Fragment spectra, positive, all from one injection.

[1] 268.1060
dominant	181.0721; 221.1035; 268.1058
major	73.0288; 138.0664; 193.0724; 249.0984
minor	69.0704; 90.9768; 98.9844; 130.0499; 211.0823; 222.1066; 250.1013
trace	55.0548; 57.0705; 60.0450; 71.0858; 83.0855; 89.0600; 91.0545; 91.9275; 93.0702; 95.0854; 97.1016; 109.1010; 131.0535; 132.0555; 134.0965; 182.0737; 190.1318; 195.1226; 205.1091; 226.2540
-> By mass alone: 138.0664 C6H8N3O+, 130.0499 C5H8NO3+, 73.0288 C3H5O2+, 69.0704 C5H9+. RT = 360 s

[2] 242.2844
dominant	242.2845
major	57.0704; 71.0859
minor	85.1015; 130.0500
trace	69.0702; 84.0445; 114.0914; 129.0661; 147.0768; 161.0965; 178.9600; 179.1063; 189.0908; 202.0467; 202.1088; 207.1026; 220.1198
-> Ion formula C16H36N+; adduct and structure open. This scan alone may not settle the call. RT = 354 s.
Assigned peaks: 57.0704 C4H9+; 69.0702 C5H9+; 71.0859 C5H11+; 85.1015 C6H13+; 242.2845 precursor

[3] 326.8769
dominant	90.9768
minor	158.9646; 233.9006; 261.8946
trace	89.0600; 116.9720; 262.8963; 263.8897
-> Reads as inorganic or metal-containing ion. RT = 367 s

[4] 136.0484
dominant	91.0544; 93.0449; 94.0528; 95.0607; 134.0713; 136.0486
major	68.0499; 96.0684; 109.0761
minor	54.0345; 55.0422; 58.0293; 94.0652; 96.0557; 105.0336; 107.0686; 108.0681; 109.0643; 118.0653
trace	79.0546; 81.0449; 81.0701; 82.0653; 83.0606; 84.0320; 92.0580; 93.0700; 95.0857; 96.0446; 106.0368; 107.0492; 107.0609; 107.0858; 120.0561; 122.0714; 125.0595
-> Ion formula C4H7N3NaO+; adduct and structure open. Another ion of the same compound would help confirm this. RT = 365 s

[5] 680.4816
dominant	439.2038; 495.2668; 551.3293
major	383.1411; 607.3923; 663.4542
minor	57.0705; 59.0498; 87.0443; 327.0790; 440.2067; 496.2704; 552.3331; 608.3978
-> Likely Tris(2,4-di-tert-butylphenyl)phosphate, CC(C)(C)c1ccc(OP(=O)(Oc2ccc(C(C)(C)C)cc2C(C)(C)C)Oc2ccc(C(C)(C)C)cc2C(C)(C)C)c(C(C)(C)C)c1 (C42H63O4P, [M+NH4]+). RT = 362 s.
Possible structures for C42H63O4P [M+NH4]+ (probability): 0.85 Tris(2,4-di-tert-butylphenyl)phosphate, CC(C)(C)c1ccc(OP(=O)(Oc2ccc(C(C)(C)C)cc2C(C)(C)C)Oc2ccc(C(C)(C)C)cc2C(C)(C)C)c(C(C)(C)C)c1; 0.15 something else
Assigned peaks: 57.0705 C4H9+; 59.0498 C3H7O+; 327.0790 C18H16O4P+; 383.1411 C22H24O4P+; 439.2038 C26H32O4P+; 495.2668 C30H40O4P+; 551.3293 C34H48O4P+; 607.3923 C38H56O4P+; 663.4542 C42H64O4P+

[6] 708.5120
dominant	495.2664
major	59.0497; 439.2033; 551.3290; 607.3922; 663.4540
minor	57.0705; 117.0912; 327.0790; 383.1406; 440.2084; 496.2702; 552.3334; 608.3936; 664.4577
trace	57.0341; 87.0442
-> Losses from the precursor: C2H7N to 663.4540. By mass alone: 117.0912 C6H13O2+, 59.0497 C3H7O+, 57.0705 C4H9+. RT = 362 s

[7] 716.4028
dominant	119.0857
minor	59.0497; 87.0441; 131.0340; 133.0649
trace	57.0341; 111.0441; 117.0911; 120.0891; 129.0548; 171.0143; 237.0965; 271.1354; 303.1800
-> Ranked ion formulas (unconfirmed): C39H58NO11+ 0.17; C36H62NO11S+ 0.10. By mass alone: 119.0857 C9H11+, 87.0441 C4H7O2+, 59.0497 C3H7O+. RT = 359 s

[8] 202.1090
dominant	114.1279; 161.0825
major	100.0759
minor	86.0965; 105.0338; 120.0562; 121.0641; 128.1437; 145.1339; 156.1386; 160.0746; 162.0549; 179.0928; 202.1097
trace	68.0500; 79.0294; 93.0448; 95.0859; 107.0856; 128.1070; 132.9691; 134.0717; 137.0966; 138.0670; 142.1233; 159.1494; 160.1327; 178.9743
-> Ion formula C10H12N5+; adduct and structure open. RT = 358 s

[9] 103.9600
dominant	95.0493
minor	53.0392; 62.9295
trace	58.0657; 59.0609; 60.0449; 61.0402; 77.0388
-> Not annotated. RT = 355 s

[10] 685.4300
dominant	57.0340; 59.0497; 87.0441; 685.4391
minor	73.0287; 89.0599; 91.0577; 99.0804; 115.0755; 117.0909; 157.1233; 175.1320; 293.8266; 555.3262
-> By mass alone: 157.1233 C9H17O2+, 115.0755 C6H11O2+, 89.0599 C4H9O2+, 87.0441 C4H7O2+, 73.0287 C3H5O2+, 59.0497 C3H7O+, 57.0340 C3H5O+. RT = 364 s

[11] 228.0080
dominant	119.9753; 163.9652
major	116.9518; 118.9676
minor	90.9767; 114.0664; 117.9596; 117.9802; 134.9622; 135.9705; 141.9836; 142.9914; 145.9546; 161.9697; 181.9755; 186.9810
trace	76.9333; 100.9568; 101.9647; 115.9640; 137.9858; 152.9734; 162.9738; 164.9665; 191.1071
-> Reads as inorganic or metal-containing ion. RT = 359 s

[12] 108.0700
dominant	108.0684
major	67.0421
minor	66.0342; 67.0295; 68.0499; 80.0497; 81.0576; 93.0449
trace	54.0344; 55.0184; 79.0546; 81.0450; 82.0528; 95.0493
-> By mass alone: 93.0449 C5H5N2+, 81.0450 C4H5N2+, 80.0497 C5H6N+, 68.0499 C4H6N+, 67.0295 C3H3N2+, 66.0342 C4H4N+. RT = 354 s

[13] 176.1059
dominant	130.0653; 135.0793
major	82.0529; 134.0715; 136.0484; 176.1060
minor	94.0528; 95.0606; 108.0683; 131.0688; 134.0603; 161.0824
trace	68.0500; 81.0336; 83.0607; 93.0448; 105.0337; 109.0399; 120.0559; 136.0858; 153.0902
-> Losses from the precursor: C3H6 to 134.0603, C2H6O to 130.0653. By mass alone: 161.0824 C8H9N4+, 134.0715 C7H8N3+, 130.0653 C9H8N+. Commonly read as 130.0653 (indole methylene), though other structures fit. RT = 365 s

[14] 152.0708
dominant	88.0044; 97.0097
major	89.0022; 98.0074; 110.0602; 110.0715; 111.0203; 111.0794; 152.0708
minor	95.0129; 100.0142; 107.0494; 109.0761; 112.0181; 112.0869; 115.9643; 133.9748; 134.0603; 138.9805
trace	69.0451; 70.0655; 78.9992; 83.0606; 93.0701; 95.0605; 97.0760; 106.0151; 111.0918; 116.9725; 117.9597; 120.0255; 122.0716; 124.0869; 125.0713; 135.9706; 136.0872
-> Likely formula C8H9NO2 ([M+H]+, ion C8H10NO2+). Much of the strong signal is not assigned to this ion. RT = 363 s

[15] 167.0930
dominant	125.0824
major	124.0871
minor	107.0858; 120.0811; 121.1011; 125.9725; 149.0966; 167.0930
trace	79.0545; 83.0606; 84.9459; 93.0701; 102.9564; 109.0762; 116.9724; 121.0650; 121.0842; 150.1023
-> Ion formula probably C7H11N4O+. RT = 365 s.
Possible structures for C7H10N4O [M+H]+ (probability): 0.13 CC(=O)Nc1nc(C)nc(C)n1 (in silico); 0.03 CC(=O)Nc1ncc(C)c(N)n1 (in silico); 0.84 something else
Assigned peaks: 83.0606 C4H7N2+; 124.0871 C6H10N3+; 125.0824 C5H9N4+; 167.0930 precursor

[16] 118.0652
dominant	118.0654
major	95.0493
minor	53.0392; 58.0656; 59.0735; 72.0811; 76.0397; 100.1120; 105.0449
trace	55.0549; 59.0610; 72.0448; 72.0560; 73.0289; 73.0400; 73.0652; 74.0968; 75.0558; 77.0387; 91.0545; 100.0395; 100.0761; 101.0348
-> Ion formula C8H8N+; adduct and structure open. RT = 361 s

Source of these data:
Organism: Homo sapiens
Mass spectrometer: Q Exactive
Study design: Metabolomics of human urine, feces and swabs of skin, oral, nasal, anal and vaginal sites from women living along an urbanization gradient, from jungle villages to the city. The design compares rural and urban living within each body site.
Sample metadata: extract: methanol; method: C18 positive ESI, Q Exactive; material: urine; clinical group: healthy
Project: Amerindians UrbanizationGradient
Keywords: feces, urine, skin, urban
